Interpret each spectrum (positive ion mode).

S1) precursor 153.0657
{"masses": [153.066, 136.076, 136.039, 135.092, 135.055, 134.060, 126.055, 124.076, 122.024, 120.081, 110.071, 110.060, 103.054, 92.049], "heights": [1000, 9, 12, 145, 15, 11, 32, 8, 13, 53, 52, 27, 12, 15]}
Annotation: Ion formula C7H9N2O2+; adduct and structure open. Eluted at 24 s.

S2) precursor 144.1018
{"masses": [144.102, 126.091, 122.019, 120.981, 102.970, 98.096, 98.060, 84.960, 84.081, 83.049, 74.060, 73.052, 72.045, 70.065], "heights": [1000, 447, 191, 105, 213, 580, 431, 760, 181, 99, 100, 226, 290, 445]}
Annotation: Ion formula C7H14NO2+; adduct and structure open. Eluted at 29 s.
Peak formulas, by exact mass: 70.065 C4H8N+ | 72.045 C3H6NO+ | 74.060 C3H8NO+ | 83.049 C5H7O+ | 84.081 C5H10N+ | 98.060 C5H8NO+ | 98.096 C6H12N+ | 126.091 C7H12NO+ | 144.102 C7H14NO2+ precursor

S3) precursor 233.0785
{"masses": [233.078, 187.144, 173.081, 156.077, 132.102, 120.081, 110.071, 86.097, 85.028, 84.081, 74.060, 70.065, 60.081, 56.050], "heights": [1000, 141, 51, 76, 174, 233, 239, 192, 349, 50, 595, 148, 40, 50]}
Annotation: Small ions: 110.071 C5H8N3+, 86.097 C5H12N+, 85.028 C4H5O2+, 84.081 C5H10N+, 74.060 C3H8NO+, 70.065 C4H8N+, 60.081 C3H10N+, 56.050 C3H6N+. Eluted at 32 s.

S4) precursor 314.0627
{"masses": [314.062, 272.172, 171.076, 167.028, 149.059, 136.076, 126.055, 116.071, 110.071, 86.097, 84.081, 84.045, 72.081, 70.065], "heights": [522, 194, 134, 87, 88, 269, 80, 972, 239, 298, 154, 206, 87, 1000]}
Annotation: Ranked ion formulas (unconfirmed): C12H16N3O3S2+ (score 0.55, explains 88%). The first would be C12H15N3O3S2 as [M+H]+. Assuming C12H16N3O3S2+: main product ions: 171.076 C7H11N2O3+, 167.028 C7H7N2OS+, 149.059 C9H9O2+, 136.076 C8H10NO+, 126.055 C6H8NO2+, 116.071 C5H10NO2+, 110.071 C5H8N3+, 86.097 C5H12N+, 84.081 C5H10N+, 84.045 C4H6NO+, 72.081 C4H10N+, 70.065 C4H8N+. Eluted at 27 s.

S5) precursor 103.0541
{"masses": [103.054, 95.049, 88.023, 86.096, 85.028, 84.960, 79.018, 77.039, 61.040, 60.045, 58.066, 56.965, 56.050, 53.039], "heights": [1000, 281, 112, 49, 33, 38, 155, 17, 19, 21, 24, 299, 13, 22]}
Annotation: Small ions: 77.039 C6H5+, 53.039 C4H5+. Eluted at 29 s.

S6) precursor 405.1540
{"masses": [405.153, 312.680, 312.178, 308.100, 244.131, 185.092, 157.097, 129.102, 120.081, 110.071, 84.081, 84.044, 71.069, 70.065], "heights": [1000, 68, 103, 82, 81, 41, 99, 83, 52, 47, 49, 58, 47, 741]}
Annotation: Ion formula probably C17H26KN4O5+. Eluted at 27 s.
Peak formulas, by exact mass: 70.065 C4H8N+ | 84.044 C4H6NO+ | 84.081 C5H10N+ | 110.071 C5H8N3+ | 120.081 C8H10N+ | 129.102 C6H13N2O+ | 157.097 C7H13N2O2+ | 185.092 C8H13N2O3+ | 308.100 C12H19KN3O4+ | 312.178 C14H24N4O4+• | 405.153 C17H26KN4O5+ precursor

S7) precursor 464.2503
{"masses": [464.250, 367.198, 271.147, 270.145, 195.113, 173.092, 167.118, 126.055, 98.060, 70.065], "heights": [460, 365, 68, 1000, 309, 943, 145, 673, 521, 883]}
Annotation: [M+H]+ of C22H33N5O6; a weak lead is O=C(O)CNC(=O)C1CCCN1C(=O)C1CCCN1C(=O)C1CCCN1C(=O)C1CCCN1 or something close to it. Class: Polypeptides. Eluted at 26 s.
Possible structures for C22H33N5O6 [M+H]+ (probability): O=C(O)CNC(=O)C1CCCN1C(=O)C1CCCN1C(=O)C1CCCN1C(=O)C1CCCN1 0.67 | not listed 0.33
Peak formulas, by exact mass: 70.065 C4H8N+ | 98.060 C5H8NO+ | 126.055 C6H8NO2+ | 167.118 C9H15N2O+ | 173.092 C7H13N2O3+ | 195.113 C10H15N2O2+ | 270.145 C12H20N3O4+ | 367.198 C17H27N4O5+ | 464.250 C22H34N5O6+ precursor

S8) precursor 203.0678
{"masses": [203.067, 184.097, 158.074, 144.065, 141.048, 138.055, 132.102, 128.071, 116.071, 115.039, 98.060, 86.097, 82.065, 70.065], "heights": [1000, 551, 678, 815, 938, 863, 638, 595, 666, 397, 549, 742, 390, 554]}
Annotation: Small ions: 144.065 C6H10NO3+, 138.055 C7H8NO2+, 128.071 C6H10NO2+, 116.071 C5H10NO2+, 115.039 C5H7O3+, 98.060 C5H8NO+, 86.097 C5H12N+, 82.065 C5H8N+, 70.065 C4H8N+. Eluted at 31 s.

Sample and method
Species: Homo sapiens
Mass spectrometer: Q Exactive
Preparation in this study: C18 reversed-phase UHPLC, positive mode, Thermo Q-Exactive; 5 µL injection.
Sample metadata: method: C18 reversed-phase, positive mode, Q Exactive; time: waking
Data set: SEED - - part 1 Jan 2018
